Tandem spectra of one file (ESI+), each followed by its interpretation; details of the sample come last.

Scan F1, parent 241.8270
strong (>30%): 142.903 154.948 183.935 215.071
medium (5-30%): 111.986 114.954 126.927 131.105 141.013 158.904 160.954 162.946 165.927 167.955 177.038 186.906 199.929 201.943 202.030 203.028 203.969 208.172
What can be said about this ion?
Reads as inorganic or metal-containing ion. (p = 0.65). Retention time: 3.8 min.

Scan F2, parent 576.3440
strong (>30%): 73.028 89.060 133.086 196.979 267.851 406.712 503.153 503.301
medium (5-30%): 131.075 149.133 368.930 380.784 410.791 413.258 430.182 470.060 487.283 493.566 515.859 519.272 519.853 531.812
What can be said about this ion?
Unknown. Retention time: 3.8 min.

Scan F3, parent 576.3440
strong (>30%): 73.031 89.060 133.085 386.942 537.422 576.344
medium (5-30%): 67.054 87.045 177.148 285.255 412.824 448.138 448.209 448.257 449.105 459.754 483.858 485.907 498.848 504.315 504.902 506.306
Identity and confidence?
No annotation. Retention time: 3.8 min.

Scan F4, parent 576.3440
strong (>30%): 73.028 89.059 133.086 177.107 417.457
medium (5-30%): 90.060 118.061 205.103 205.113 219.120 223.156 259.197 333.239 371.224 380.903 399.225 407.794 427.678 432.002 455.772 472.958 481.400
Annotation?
No annotation. Retention time: 3.8 min.

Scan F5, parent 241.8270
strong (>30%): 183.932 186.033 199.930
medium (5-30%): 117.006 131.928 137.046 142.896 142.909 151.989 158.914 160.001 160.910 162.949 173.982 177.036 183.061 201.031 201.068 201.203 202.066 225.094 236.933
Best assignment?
Not annotated. Retention time: 3.8 min.

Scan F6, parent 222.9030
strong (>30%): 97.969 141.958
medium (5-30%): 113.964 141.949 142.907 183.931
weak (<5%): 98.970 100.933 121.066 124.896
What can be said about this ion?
Reads as inorganic or metal-containing ion. (p = 0.80). Retention time: 3.9 min.

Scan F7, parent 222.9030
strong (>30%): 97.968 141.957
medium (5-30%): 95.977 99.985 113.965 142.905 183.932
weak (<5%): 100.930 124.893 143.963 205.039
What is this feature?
Reads as inorganic or metal-containing ion. (p = 0.80). Retention time: 3.9 min.

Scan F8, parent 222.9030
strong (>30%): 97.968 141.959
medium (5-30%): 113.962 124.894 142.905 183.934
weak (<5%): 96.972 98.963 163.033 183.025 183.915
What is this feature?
Reads as inorganic or metal-containing ion. (p = 0.80). Retention time: 3.9 min.

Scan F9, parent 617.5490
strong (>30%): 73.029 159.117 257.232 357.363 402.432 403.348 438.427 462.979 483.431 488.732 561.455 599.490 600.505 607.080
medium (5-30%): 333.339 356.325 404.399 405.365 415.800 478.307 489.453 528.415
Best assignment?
Unknown. Retention time: 3.9 min.

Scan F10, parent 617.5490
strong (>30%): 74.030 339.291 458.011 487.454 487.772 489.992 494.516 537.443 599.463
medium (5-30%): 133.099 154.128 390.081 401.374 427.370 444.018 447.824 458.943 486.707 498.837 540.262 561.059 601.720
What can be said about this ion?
No annotation. Retention time: 3.9 min.

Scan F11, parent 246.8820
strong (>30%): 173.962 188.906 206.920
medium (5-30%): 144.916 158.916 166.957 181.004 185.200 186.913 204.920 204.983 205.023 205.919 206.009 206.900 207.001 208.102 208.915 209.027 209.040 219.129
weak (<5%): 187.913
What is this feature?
Reads as inorganic or metal-containing ion. (p = 0.65). Retention time: 3.9 min.

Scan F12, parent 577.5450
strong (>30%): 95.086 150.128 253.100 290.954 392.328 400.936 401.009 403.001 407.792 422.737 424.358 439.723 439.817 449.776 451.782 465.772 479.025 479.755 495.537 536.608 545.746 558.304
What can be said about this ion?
Not annotated. Retention time: 4.0 min.

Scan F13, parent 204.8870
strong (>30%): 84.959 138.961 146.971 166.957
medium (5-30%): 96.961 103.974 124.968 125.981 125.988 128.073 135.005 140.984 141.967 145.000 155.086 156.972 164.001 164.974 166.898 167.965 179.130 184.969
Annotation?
Reads as inorganic or metal-containing ion. (p = 0.65). Retention time: 4.0 min.

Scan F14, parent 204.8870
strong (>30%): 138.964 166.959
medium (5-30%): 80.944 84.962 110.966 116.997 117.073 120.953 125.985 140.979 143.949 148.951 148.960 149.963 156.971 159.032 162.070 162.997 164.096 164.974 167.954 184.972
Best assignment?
Reads as inorganic or metal-containing ion. (p = 0.65). Retention time: 4.0 min.

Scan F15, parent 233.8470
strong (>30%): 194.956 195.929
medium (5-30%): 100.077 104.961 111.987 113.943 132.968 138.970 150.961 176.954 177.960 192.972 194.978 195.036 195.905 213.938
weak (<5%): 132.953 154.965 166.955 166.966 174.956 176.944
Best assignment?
Reads as inorganic or metal-containing ion. (p = 0.65). Retention time: 4.1 min.

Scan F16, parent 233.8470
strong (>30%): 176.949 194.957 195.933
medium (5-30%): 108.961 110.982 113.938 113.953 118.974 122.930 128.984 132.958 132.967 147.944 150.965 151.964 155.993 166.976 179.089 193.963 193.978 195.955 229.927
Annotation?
Reads as inorganic or metal-containing ion. (p = 0.65). Retention time: 4.1 min.

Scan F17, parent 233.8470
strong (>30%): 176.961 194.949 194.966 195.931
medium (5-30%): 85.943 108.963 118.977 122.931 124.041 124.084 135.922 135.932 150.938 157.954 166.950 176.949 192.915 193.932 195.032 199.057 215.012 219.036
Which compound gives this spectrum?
Reads as inorganic or metal-containing ion. (p = 0.65). Retention time: 4.1 min.

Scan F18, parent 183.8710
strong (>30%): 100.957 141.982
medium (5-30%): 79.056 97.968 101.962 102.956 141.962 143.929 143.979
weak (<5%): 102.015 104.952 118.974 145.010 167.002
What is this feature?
Reads as inorganic or metal-containing ion. (p = 0.80). Retention time: 4.2 min.

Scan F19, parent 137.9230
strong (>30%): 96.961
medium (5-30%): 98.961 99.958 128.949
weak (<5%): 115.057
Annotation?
Reads as inorganic or metal-containing ion. (p = 0.80). Retention time: 4.2 min.

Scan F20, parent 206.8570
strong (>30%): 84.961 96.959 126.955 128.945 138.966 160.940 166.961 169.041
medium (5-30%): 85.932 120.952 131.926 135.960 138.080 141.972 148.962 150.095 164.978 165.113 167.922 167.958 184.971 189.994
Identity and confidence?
Reads as inorganic or metal-containing ion. (p = 0.65). Retention time: 4.2 min.

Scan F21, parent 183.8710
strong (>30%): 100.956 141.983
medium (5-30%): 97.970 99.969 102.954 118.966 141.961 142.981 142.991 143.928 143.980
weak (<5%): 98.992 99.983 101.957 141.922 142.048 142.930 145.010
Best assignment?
Reads as inorganic or metal-containing ion. (p = 0.80). Retention time: 4.2 min.

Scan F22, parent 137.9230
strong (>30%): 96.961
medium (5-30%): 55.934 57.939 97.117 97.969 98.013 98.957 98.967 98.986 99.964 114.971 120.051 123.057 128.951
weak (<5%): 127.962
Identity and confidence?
Reads as inorganic or metal-containing ion. (p = 0.80). Retention time: 4.2 min.

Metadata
MS platform: Xevo TQ MS
Study design: Pure cultures of the hyperparasitic fungus Lecanicillium psalliotae were grown on different solid substrates (oats, brown rice, white rice, coffee) to compare their metabolite profiles. Runs include blanks and a pooled QC.
This injection: run type: blank
Data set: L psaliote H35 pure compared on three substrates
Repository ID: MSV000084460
